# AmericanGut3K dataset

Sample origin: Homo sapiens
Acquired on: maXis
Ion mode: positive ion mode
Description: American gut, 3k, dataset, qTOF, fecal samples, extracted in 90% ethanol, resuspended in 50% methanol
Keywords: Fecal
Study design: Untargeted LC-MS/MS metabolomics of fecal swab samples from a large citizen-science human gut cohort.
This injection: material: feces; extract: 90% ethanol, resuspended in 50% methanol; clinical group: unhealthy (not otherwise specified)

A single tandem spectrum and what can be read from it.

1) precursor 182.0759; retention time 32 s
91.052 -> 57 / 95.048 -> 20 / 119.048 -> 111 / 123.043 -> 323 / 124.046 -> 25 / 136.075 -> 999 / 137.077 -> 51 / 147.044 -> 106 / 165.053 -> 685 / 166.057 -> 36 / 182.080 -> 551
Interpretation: Best ion formula, uncertain: C7H13NNaO3+. This scan alone may not settle the call.
